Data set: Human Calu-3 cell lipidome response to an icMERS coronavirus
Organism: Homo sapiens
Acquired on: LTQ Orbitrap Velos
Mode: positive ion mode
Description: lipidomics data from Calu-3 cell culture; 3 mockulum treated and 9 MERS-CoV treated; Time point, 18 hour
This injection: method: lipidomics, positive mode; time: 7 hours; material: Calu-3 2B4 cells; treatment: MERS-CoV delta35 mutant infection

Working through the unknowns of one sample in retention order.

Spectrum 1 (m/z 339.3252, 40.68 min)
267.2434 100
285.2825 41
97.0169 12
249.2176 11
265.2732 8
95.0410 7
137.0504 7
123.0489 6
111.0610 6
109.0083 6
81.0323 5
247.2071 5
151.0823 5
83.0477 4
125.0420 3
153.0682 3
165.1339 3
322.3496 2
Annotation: Composition C22H43O2+; not identified further. A better scan would help confirm this. Some main peaks are unassigned, so the spectrum may be mixed.

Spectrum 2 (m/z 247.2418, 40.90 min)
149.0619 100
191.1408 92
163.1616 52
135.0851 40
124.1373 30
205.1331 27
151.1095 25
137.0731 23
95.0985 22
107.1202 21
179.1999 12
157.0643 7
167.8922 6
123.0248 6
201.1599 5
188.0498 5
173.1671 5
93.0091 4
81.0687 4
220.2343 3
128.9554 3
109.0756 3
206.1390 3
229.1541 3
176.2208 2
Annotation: Composition C18H31+; not identified further. A better scan would help confirm this. Some main peaks are unassigned, so the spectrum may be mixed.

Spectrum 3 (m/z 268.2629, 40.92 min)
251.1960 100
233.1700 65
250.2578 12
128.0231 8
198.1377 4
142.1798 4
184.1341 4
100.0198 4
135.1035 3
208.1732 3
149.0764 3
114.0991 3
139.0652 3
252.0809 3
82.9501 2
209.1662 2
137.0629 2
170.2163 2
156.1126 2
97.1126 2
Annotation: Ion formula probably C17H34NO+. A better scan would help confirm this. Some main peaks are unassigned, so the spectrum may be mixed.

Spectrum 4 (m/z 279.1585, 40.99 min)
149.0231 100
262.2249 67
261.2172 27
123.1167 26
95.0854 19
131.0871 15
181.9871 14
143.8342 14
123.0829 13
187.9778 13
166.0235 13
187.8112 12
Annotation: Ion C16H23O4+, likely [M+H]+ of C16H22O4; structure open.

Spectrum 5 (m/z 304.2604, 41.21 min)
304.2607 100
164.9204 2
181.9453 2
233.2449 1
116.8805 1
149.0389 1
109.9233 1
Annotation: Ion formula probably C18H35NNaO+. This ion alone may not settle the call.

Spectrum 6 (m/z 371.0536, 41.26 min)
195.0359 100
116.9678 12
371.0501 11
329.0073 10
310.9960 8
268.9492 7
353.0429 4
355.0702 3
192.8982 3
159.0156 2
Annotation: Likely metal adduct ion. A better scan would help confirm this. Confidence 0.76.

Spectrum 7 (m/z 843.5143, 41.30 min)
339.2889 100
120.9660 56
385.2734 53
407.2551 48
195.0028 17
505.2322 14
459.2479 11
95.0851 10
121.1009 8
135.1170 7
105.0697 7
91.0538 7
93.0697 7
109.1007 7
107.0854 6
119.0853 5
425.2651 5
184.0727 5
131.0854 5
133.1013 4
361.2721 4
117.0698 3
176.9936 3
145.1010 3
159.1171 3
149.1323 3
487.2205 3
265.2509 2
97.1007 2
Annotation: Ion formula probably C46H77NaO10P+.
Peaks: 505.2322: C25H39NaO7P+; 459.2479: C21H41NaO7P+; 385.2734: C25H37O3+; 339.2889: C21H39O3+; 195.0028: C3H9NaO6P+; 135.1170: C10H15+; 133.1013: C10H13+; 131.0854: C10H11+; 121.1009: C9H13+; 119.0853: C9H11+; 109.1007: C8H13+; 107.0854: C8H11+; 105.0697: C8H9+; 95.0851: C7H11+; 93.0697: C7H9+; 91.0538: C7H7+

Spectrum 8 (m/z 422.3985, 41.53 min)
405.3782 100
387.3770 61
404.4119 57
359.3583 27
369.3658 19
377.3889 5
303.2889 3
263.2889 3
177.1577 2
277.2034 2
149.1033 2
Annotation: Ion formula probably C27H52NO2+. A better scan would help confirm this. Some main peaks are unassigned, so the spectrum may be mixed.
